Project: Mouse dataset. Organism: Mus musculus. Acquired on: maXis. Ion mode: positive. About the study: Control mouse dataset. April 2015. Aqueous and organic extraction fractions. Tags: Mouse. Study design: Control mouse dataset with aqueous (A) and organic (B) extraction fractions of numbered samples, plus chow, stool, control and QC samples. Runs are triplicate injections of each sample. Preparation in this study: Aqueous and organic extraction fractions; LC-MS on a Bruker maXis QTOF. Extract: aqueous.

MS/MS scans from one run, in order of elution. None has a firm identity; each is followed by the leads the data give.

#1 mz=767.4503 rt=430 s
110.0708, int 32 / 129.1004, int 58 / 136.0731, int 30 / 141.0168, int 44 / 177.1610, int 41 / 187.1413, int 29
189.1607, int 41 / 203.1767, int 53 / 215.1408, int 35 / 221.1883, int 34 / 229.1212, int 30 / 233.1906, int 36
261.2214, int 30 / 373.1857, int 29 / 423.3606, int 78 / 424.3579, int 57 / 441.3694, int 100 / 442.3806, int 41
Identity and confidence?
Low-mass fragments fit 110.0708 C5H8N3+. Often a marker: 110.0708 (histidine immonium); isomers are possible.

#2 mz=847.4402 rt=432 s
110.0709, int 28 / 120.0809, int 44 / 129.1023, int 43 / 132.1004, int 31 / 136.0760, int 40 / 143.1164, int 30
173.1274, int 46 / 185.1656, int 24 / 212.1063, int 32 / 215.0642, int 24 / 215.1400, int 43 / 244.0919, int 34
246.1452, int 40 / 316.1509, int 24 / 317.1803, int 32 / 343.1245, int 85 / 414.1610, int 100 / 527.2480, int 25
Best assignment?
Low-mass fragments fit 173.1274 C8H17N2O2+, 110.0709 C5H8N3+. Often a marker: 110.0709 (histidine immonium); isomers are possible.

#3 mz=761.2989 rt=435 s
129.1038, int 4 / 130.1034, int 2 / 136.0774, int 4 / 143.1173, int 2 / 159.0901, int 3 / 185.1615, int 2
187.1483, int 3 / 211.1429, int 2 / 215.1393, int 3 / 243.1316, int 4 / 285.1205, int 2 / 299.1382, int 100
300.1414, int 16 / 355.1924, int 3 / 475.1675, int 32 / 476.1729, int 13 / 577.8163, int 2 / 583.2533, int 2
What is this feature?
[M+H]+ of C39H44N4O12; a weak lead is Bilirubin glucuronide, C=CC1=C(C)C(=Cc2[nH]c(Cc3[nH]c(C=C4NC(=O)C(C)=C4C=C)c(C)c3CCC(=O)O)c(CCC(=O)OC3OC(C(=O)O)C(O)C(O)C3O)c2C)NC1=O or something close to it. Likely class: Tetrapyrroles and derivatives.
Ranked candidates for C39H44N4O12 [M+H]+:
23% Bilirubin glucuronide, C=CC1=C(C)C(=Cc2[nH]c(Cc3[nH]c(C=C4NC(=O)C(C)=C4C=C)c(C)c3CCC(=O)O)c(CCC(=O)OC3OC(C(=O)O)C(O)C(O)C3O)c2C)NC1=O
21% mono(glucosyluronic acid)bilirubin, C=CC1=C(C)C(=Cc2[nH]c(Cc3[nH]c(C=C4NC(=O)C(C)=C4C=C)c(C)c3CCC(=O)OC3OC(C(=O)O)C(O)C(O)C3O)c(CCC(=O)O)c2C)NC1=O
3% C=CC1=C(C)C(=Cc2[nH]c(Cc3[nH]c(C=C4NC(=O)C(C)=C4C=C)c(C)c3CCC(=O)O)c(CCC(=O)OC3C(O)C(O)OC(C(=O)O)C3O)c2C)NC1=O
3% C=CC1=C(C)C(=Cc2[nH]c(Cc3[nH]c(C=C4NC(=O)C(C)=C4C=C)c(C)c3CCC(=O)O)c(CCC(=O)OC3C(O)OC(C(=O)O)C(O)C3O)c2C)NC1=O
50% not listed
Peak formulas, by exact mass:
299.1382: C17H19N2O3+
475.1675: C23H27N2O9+

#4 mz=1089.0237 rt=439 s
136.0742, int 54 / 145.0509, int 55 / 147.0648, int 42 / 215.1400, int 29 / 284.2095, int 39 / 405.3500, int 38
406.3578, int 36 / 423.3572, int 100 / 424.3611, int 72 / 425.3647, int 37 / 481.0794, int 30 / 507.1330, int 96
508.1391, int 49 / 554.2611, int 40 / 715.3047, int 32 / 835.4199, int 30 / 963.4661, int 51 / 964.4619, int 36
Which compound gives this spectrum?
Low-mass fragments fit 147.0648 C6H11O4+.

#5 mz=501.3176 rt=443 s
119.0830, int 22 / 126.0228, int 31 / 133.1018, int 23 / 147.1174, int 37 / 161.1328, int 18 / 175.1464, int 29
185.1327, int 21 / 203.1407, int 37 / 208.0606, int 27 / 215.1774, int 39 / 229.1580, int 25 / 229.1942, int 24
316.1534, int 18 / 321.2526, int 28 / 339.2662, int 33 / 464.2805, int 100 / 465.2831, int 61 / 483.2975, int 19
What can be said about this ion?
Ion formula probably C28H46NaO6+.

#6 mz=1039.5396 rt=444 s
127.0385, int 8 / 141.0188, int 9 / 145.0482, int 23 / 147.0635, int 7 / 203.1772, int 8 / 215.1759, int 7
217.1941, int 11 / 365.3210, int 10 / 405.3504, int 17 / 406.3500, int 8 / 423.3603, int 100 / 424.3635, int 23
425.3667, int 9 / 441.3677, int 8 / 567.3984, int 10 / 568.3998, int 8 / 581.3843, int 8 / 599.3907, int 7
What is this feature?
[M+H]+ of C53H82O20; probably 3-Rha(1-2)Ara(1-2)GluA-22-DDMP Soyasaponenol B (NMR), CC1=C(O)C(=O)CC(OC2CC(C)(C)CC3C4=CCC5C6(C)CCC(OC7OC(C(=O)O)C(O)C(O)C7OC7OCC(O)C(O)C7OC7OC(C)C(O)C(O)C7O)C(C)(CO)C6CCC5(C)C4(C)CCC23C)O1 or a near isomer. This scan alone may not settle the call.
Ranked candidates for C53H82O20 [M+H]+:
38% 3-Rha(1-2)Ara(1-2)GluA-22-DDMP Soyasaponenol B (NMR), CC1=C(O)C(=O)CC(OC2CC(C)(C)CC3C4=CCC5C6(C)CCC(OC7OC(C(=O)O)C(O)C(O)C7OC7OCC(O)C(O)C7OC7OC(C)C(O)C(O)C7O)C(C)(CO)C6CCC5(C)C4(C)CCC23C)O1
62% not listed
Peak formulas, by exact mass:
127.0385: C6H7O3+
145.0482: C6H9O4+
217.1941: C16H25+
405.3504: C30H45+
423.3603: C30H47O+
599.3907: C36H55O7+

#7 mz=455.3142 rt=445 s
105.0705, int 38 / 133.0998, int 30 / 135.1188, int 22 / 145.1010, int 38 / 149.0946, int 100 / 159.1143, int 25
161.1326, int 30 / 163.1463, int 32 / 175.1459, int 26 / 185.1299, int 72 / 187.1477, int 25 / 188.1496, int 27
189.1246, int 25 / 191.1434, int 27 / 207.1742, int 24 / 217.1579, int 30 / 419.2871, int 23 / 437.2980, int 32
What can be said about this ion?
The ion is C29H43O4+.

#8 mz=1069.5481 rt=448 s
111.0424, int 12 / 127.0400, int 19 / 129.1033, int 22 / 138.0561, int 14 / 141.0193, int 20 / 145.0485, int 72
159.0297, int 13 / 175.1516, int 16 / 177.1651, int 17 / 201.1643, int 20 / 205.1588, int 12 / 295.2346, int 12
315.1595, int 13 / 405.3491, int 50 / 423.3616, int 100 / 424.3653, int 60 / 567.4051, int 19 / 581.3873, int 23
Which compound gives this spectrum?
Unassigned.

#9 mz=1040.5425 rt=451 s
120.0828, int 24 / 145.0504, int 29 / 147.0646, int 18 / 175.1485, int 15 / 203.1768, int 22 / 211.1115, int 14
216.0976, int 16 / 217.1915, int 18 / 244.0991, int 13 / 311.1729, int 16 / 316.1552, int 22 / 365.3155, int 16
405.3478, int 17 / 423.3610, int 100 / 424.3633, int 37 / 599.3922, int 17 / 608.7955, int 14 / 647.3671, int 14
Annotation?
Low-mass fragments fit 147.0646 C6H11O4+, 145.0504 C7H5N4+.

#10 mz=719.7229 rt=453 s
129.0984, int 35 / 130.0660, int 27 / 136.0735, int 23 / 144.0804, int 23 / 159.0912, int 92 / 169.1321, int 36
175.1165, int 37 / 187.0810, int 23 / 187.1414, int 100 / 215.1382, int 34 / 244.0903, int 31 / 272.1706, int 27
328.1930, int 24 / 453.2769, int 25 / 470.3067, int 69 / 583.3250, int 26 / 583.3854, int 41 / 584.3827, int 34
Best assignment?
Low-mass fragments fit 159.0912 C10H11N2+, 144.0804 C10H10N+. Often a marker: 159.0912 (tryptophan immonium); isomers are possible.

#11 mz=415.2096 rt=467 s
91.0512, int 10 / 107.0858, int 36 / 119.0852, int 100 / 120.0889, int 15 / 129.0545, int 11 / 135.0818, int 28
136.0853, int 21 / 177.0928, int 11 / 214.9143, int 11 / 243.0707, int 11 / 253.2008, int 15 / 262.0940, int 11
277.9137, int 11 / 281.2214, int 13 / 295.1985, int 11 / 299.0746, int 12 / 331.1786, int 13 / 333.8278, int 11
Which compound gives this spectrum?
The ion is C24H31O6+. This scan alone may not settle the call.

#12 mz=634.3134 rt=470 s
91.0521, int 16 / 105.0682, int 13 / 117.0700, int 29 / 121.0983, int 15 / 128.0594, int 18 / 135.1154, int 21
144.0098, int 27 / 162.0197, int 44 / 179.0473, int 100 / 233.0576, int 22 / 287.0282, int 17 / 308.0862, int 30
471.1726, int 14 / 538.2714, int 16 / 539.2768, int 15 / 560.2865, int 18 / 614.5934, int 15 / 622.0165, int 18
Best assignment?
Ion formula probably C32H48N3O8S+. Likely class: Carboxylic acids and derivatives.
Peak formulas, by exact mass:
117.0700: C9H9+
135.1154: C10H15+
144.0098: C5H6NO2S+
179.0473: C5H11N2O3S+
233.0576: C8H13N2O4S+
287.0282: C13H7N2O6+
308.0862: C13H14N3O6+
471.1726: C24H27N2O8+ loss of C8H21NS
538.2714: C30H40N3O4S+ loss of C2H8O4
539.2768: C27H43N2O7S+ loss of C5H5NO

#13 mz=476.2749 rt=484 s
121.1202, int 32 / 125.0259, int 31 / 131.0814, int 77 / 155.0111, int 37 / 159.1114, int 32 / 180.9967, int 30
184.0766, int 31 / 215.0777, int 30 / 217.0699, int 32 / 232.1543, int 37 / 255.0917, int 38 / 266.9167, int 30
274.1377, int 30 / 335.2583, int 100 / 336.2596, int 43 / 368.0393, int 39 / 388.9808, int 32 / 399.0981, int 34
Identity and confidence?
Ion formula probably C23H43NO7P+. This scan alone may not settle the call.

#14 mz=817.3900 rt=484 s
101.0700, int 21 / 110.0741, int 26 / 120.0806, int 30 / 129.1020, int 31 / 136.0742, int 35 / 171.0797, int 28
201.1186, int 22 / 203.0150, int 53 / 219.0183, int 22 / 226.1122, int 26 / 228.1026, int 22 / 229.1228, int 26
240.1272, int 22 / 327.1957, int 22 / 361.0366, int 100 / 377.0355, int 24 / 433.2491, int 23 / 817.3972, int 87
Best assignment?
Low-mass fragments fit 101.0700 C4H9N2O+.

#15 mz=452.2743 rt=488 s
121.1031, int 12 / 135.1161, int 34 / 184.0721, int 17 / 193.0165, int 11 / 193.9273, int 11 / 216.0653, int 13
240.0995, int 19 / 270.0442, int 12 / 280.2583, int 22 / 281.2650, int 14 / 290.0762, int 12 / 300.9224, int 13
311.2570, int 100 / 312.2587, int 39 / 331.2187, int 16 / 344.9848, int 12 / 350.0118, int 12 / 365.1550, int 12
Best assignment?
Ion formula probably C21H43NO7P+.

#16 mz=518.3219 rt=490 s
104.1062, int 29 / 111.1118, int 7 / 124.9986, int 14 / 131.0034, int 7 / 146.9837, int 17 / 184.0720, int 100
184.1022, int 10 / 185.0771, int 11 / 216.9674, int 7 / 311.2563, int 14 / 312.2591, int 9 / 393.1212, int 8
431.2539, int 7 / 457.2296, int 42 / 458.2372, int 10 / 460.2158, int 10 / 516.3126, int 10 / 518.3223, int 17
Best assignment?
C26H49NO7P+; most likely C26H48NO7P as [M+H]+. No structure assigned. Likely class: Glycerophospholipids.
Peak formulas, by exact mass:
104.1062: C5H14NO+
124.9986: C2H6O4P+
146.9837: C4H4O4P+
184.0720: C5H15NO4P+
311.2563: C19H35O3+
431.2539: C22H40O6P+ loss of C4H9NO
518.3223: C26H49NO7P+ precursor

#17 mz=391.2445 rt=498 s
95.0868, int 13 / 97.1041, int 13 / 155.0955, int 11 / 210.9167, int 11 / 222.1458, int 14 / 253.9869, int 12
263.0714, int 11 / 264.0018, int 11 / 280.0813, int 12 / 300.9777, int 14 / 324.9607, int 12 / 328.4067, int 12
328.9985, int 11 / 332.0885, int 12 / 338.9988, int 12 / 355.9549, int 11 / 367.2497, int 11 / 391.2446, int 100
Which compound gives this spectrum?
Ion formula probably C21H36NaO5+. This scan alone may not settle the call. Much of the strong signal is not assigned to this ion.

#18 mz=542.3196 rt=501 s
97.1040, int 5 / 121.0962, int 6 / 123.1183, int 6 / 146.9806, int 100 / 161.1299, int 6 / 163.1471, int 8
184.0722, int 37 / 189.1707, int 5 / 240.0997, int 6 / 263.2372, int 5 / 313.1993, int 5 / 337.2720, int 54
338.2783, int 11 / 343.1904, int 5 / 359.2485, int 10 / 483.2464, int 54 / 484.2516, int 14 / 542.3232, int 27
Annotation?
C26H50NNaO7P+; most likely C26H50NO7P as [M+Na]+. No structure assigned. Likely class: Glycerophospholipids.
Peak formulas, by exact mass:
146.9806: C2H5NaO4P+
163.1471: C12H19+
337.2720: C21H37O3+
483.2464: C23H41NaO7P+ loss of C3H9N
542.3232: C26H50NNaO7P+ precursor

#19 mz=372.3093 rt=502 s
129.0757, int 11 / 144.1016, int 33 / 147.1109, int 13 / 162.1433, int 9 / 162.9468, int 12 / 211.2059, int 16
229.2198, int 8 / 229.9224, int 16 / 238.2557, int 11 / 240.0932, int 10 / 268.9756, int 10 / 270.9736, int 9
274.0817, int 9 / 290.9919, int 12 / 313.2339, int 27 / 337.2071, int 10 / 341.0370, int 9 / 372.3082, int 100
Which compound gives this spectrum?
Ion formula probably C21H42NO4+.

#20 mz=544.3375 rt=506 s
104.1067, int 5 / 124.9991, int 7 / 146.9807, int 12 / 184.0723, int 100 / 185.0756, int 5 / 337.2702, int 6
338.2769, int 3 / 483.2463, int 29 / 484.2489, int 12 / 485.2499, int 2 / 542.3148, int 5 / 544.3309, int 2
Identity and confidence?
Probably LPC 20:4, C28H50NO7P, as [M+H]+.
Peak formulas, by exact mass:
104.1067: C5H14NO+
124.9991: C2H6O4P+
184.0723: C5H15NO4P+
544.3309: C28H51NO7P+ precursor

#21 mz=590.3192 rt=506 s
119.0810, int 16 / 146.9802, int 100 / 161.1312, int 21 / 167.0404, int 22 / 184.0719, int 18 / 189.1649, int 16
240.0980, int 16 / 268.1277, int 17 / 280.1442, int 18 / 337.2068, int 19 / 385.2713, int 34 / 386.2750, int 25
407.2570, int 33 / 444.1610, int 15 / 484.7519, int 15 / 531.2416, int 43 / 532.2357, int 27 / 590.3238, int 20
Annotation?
The ion is C30H50NNaO7P+. This scan alone may not settle the call.

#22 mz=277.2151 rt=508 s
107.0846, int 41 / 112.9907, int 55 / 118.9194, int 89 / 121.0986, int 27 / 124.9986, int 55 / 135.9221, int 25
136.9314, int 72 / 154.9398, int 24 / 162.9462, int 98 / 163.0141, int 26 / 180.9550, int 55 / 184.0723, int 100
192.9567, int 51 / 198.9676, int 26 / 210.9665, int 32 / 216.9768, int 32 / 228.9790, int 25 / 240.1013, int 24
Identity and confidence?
Low-mass fragments fit 107.0846 C8H11+.

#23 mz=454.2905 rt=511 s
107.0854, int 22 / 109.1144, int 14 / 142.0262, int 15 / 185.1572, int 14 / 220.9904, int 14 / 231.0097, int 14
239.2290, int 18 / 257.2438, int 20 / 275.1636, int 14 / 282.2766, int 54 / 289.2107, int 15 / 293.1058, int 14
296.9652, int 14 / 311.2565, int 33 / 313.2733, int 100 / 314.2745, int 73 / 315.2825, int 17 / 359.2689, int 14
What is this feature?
The ion is C21H45NO7P+. This scan alone may not settle the call.

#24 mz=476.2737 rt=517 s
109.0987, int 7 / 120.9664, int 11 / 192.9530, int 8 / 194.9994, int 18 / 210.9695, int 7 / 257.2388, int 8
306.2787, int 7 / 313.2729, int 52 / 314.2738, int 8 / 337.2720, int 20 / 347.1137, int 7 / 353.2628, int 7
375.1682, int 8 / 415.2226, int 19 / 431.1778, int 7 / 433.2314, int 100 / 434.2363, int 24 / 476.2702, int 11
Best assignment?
A weak lead: LPE 16:0, C21H44NO7P, [M+Na]+.
Peak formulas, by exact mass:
306.2787: C20H36NO+ loss of CH8NaO6P
313.2729: C19H37O3+ loss of C2H7NNaO4P
433.2314: C19H39NaO7P+ loss of C2H5N
476.2702: C21H44NNaO7P+ precursor

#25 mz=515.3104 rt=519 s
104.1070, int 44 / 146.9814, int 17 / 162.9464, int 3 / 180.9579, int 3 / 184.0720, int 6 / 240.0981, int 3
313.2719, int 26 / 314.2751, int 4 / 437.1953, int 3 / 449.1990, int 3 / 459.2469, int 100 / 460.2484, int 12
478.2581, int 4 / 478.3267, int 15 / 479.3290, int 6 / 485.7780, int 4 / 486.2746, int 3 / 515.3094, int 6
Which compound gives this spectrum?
Neutral losses: C4H8 to 459.2469. Low-mass fragments fit 104.1070 C5H14NO+. Often a marker: 104.1070 (choline); isomers are possible. Formula candidates: C29H43N2O6+ (score 0.26, explains 46%).
